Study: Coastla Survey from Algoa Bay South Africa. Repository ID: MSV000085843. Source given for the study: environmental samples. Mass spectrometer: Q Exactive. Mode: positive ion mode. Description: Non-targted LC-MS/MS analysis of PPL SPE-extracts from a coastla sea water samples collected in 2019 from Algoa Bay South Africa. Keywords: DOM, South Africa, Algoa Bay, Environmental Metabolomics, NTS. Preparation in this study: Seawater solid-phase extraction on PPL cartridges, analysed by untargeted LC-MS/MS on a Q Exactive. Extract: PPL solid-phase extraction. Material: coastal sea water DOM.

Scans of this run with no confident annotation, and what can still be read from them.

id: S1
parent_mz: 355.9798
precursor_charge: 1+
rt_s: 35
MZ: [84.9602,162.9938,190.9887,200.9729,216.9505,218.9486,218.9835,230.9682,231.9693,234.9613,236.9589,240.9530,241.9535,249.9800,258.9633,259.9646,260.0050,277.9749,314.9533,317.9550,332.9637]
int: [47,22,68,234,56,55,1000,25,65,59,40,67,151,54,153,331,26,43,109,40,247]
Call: Reads as inorganic or metal-containing ion.

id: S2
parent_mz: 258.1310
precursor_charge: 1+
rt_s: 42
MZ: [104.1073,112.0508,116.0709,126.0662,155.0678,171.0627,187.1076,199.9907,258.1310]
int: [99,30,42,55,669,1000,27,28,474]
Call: By mass alone: 126.0662 C5H8N3O+, 104.1073 C5H14NO+. Tentative formulas, best first: C10H21NNaO5+ 0.12.

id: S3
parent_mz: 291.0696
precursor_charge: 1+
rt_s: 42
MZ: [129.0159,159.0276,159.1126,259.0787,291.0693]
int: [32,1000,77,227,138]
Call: [M+Na]+ of C10H12N4O5; best candidate, uncertain: Inosine, O=c1nc[nH]c2c1ncn2C1OC(CO)C(O)C1O.
Peak formulas, by exact mass: 291.0693 C10H12N4NaO5+ precursor; 159.0276 C5H4N4NaO+
Candidates for C10H12N4O5 [M+Na]+, with the chance of each: Inosine, O=c1nc[nH]c2c1ncn2C1OC(CO)C(O)C1O: 0.56; other: 0.44

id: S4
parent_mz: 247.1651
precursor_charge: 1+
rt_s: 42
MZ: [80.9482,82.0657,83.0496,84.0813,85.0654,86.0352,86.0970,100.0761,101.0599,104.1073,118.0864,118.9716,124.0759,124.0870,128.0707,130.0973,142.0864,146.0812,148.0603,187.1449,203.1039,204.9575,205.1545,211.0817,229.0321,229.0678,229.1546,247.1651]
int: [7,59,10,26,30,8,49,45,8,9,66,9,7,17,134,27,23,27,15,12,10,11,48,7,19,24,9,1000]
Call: Likely formula C11H22N2O4 ([M+H]+, ion C11H23N2O4+).
Peak formulas, by exact mass: 247.1651 C11H23N2O4+ precursor; 229.1546 C11H21N2O3+ loss of H2O; 205.1545 C9H21N2O3+ loss of C2H2O; 187.1449 C9H19N2O2+ loss of C2H4O2; 148.0603 C5H10NO4+ loss of C6H13N; 146.0812 C6H12NO3+; 142.0864 C7H12NO2+; 128.0707 C6H10NO2+; 124.0759 C7H10NO+; 118.0864 C5H12NO2+; 104.1073 C5H14NO+; 101.0599 C5H9O2+; 100.0761 C5H10NO+; 86.0970 C5H12N+; 85.0654 C5H9O+; 84.0813 C5H10N+; 83.0496 C5H7O+; 82.0657 C5H8N+
Candidates for C11H22N2O4 [M+H]+, with the chance of each: CC(=O)NC(CCCCNC(C)CO)C(=O)O: 0.21; CC(=O)NC(CCCCNCC(C)O)C(=O)O: 0.17; other: 0.62

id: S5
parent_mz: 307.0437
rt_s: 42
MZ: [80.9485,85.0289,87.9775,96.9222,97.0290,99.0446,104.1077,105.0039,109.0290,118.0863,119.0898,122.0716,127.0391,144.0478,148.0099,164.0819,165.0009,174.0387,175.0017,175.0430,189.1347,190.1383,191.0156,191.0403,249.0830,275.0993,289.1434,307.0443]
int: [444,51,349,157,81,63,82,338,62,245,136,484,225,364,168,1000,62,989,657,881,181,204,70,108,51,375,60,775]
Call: Neutral losses: C5H8O4 to 175.0017. By mass alone: 127.0391 C6H7O3+, 122.0716 C6H8N3+, 109.0290 C6H5O2+, 99.0446 C5H7O2+, 97.0290 C5H5O2+, 85.0289 C4H5O2+.

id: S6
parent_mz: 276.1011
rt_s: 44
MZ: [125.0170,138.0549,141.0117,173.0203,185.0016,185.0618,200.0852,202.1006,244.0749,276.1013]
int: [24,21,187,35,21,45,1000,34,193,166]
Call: Neutral losses: CH4O to 244.0749. Tentative formulas, best first: C10H18N3O4S+ 0.88. If right, neutral C10H17N3O4S, [M+H]+. Assuming C10H18N3O4S+: main product ions: 244.0749 C9H14N3O3S+, 200.0852 C8H14N3OS+, 141.0117 C5H5N2OS+.

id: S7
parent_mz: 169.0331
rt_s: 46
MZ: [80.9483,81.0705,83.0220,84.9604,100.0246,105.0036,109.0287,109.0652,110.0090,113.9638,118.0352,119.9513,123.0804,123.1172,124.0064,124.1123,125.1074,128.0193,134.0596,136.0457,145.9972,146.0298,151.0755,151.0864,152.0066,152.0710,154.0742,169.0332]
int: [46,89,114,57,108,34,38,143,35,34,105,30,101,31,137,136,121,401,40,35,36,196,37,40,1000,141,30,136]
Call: Ion formula probably C3H6N4NaO3+. The call may need more than this one scan.
Peak formulas, by exact mass: 169.0332 C3H6N4NaO3+ precursor; 152.0066 C3H3N3NaO3+ loss of NH3
Candidates for C3H6N4O3 [M+Na]+, with the chance of each: Triuret, NC(=O)NC(=O)NC(N)=O: 0.52; other: 0.48

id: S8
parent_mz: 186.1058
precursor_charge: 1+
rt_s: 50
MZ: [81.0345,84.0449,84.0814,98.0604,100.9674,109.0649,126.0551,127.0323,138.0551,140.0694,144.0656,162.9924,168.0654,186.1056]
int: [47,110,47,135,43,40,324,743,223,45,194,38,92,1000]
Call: Ion formula probably C8H16N3S+. May be an in-source fragment.

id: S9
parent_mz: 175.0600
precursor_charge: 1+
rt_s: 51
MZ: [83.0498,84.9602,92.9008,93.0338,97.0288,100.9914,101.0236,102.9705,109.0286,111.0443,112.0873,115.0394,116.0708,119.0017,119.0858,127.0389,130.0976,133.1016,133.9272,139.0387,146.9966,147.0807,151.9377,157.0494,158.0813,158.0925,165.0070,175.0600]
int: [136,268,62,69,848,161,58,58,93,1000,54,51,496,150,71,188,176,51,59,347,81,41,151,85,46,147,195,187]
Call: Likely formula C7H10O5 ([M+H]+, ion C7H11O5+).
Peak formulas, by exact mass: 175.0600 C7H11O5+ precursor; 157.0494 C7H9O4+ loss of H2O; 139.0387 C7H7O3+ loss of 2 H2O; 127.0389 C6H7O3+ loss of CH4O2; 115.0394 C5H7O3+ loss of C2H4O2; 111.0443 C6H7O2+ loss of CH2O2 + H2O; 109.0286 C6H5O2+ loss of CH6O3; 101.0236 C4H5O3+ loss of C3H6O2; 97.0288 C5H5O2+ loss of C2H6O3; 93.0338 C6H5O+ loss of CH6O4; 83.0498 C5H7O+ loss of C2H4O4

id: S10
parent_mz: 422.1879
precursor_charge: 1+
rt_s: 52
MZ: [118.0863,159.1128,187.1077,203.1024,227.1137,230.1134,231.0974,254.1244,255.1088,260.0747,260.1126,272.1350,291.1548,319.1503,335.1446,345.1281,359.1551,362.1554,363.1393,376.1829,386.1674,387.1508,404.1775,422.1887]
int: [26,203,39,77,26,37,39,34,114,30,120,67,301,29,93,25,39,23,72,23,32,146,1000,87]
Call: Neutral losses: H2O to 404.1775, H2O + NH3 to 387.1508. Tentative formulas, best first: C15H28N5O9+ 0.53. If right, neutral C15H27N5O9, [M+H]+. Assuming C15H28N5O9+: fragment formulas: 404.1775 C15H26N5O8+, 387.1508 C15H23N4O8+, 363.1393 C14H23N2O9+, 335.1446 C13H23N2O8+, 291.1548 C12H23N2O6+, 260.1126 C11H18NO6+, 255.1088 C10H15N4O4+, 203.1024 C8H15N2O4+, 159.1128 C7H15N2O2+.

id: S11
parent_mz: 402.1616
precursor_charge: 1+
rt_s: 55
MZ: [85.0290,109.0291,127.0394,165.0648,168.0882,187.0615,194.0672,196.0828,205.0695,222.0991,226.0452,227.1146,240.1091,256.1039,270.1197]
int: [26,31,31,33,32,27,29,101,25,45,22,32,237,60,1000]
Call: Neutral losses: C5H8O4 to 270.1197, C6H10O5 to 240.1091.

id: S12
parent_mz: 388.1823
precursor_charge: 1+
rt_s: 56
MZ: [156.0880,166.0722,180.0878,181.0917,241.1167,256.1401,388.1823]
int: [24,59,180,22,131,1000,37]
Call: Likely formula C15H25N5O7 ([M+H]+, ion C15H26N5O7+).
Peak formulas, by exact mass: 388.1823 C15H26N5O7+ precursor; 256.1401 C10H18N5O3+; 166.0722 C6H8N5O+

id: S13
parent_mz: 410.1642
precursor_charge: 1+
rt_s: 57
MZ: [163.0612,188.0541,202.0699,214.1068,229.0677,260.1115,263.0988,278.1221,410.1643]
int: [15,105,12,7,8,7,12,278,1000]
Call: Likely formula C15H25N5O7 ([M+Na]+, ion C15H25N5NaO7+). This ion alone may not settle the call.
Peak formulas, by exact mass: 410.1643 C15H25N5NaO7+ precursor; 278.1221 C10H17N5NaO3+; 263.0988 C8H15N4O6+; 202.0699 C7H9N5NaO+

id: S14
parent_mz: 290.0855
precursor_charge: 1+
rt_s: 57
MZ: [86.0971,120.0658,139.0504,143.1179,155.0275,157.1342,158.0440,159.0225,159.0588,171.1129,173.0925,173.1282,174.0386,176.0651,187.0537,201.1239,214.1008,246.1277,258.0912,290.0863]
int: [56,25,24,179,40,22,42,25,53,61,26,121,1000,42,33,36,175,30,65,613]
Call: Likely formula C10H13N5O4 ([M+Na]+, ion C10H13N5NaO4+). This scan alone may not settle the call.
Peak formulas, by exact mass: 290.0863 C10H13N5NaO4+ precursor; 174.0386 C5H5N5NaO+; 158.0440 C5H5N5Na+
Candidates for C10H13N5O4 [M+Na]+, with the chance of each: 2'-Deoxyguanosine, N=c1nc(O)c2ncn(C3CC(O)C(CO)O3)c2[nH]1: 0.15; Nc1nc(=O)c2ncn(C3OC(CO)CC3O)c2[nH]1: 0.04; other: 0.81

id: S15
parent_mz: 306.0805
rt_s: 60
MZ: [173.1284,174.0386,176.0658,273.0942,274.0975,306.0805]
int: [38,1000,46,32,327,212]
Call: Tentatively Guanosine, Nc1nc2c(ncn2C2OC(CO)C(O)C2O)c(=O)[nH]1 or a related isomer (C10H13N5O5, [M+Na]+).
Peak formulas, by exact mass: 306.0805 C10H13N5NaO5+ precursor; 174.0386 C5H5N5NaO+
Candidates for C10H13N5O5 [M+Na]+, with the chance of each: Guanosine, Nc1nc2c(ncn2C2OC(CO)C(O)C2O)c(=O)[nH]1: 0.27; other: 0.73

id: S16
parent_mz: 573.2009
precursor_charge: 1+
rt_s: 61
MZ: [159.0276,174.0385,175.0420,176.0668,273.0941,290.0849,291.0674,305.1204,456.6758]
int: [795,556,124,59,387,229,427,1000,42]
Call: Tentative formulas, best first: C27H33N4O8S+ 0.10.

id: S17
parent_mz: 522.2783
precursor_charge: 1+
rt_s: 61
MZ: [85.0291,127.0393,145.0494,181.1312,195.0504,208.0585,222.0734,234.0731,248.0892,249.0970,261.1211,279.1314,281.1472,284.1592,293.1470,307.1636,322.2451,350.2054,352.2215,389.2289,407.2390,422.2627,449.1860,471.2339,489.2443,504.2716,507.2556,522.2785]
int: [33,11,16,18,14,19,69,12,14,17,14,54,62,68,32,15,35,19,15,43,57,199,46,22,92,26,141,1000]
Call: Likely formula C24H41N3O8 ([M+Na]+, ion C24H41N3NaO8+). This ion alone may not settle the call.
Peak formulas, by exact mass: 522.2785 C24H41N3NaO8+ precursor; 507.2556 C23H38N3NaO8+•; 422.2627 C20H37N3NaO5+; 407.2390 C18H35N2O8+; 352.2215 C16H31N3NaO4+; 350.2054 C16H29N3NaO4+; 307.1636 C14H24N2NaO4+; 293.1470 C13H22N2NaO4+; 284.1592 C11H23N3NaO4+; 281.1472 C12H22N2NaO4+; 279.1314 C12H20N2NaO4+; 261.1211 C12H18N2NaO3+; 249.0970 C10H17O7+; 248.0892 C11H15NNaO4+; 222.0734 C9H13NNaO4+; 208.0585 C8H11NNaO4+; 195.0504 C6H11O7+; 181.1312 C8H18N2NaO+; 145.0494 C6H9O4+; 127.0393 C6H7O3+; 85.0291 C4H5O2+

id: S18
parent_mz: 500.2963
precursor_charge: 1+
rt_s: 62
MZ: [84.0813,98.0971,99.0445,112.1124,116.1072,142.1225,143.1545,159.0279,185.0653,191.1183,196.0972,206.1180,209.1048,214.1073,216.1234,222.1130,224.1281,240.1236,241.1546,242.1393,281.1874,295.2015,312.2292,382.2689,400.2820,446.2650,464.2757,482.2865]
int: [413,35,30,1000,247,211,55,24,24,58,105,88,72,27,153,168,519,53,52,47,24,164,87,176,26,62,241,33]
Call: Likely formula C24H41N3O8 ([M+H]+, ion C24H42N3O8+).
Peak formulas, by exact mass: 464.2757 C24H38N3O6+ loss of 2 H2O; 446.2650 C24H36N3O5+ loss of 3 H2O; 312.2292 C16H30N3O3+; 295.2015 C16H27N2O3+; 242.1393 C12H20NO4+; 241.1546 C12H21N2O3+; 240.1236 C12H18NO4+; 224.1281 C12H18NO3+; 222.1130 C12H16NO3+; 216.1234 C10H18NO4+; 206.1180 C12H16NO2+; 196.0972 C10H14NO3+; 191.1183 C11H15N2O+; 143.1545 C8H19N2+; 142.1225 C8H16NO+; 116.1072 C6H14NO+; 112.1124 C7H14N+; 84.0813 C5H10N+

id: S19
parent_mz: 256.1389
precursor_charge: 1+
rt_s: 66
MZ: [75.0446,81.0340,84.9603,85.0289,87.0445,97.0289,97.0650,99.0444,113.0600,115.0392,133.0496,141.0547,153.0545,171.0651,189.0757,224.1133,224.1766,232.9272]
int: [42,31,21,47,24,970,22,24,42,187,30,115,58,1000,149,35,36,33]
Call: Likely formula C9H18O7 ([M+NH4]+, ion C9H22NO7+).
Peak formulas, by exact mass: 189.0757 C8H13O5+ loss of CH9NO2; 171.0651 C8H11O4+ loss of CH11NO3; 153.0545 C8H9O3+; 141.0547 C7H9O3+; 115.0392 C5H7O3+; 113.0600 C6H9O2+; 97.0289 C5H5O2+; 85.0289 C4H5O2+; 75.0446 C3H7O2+
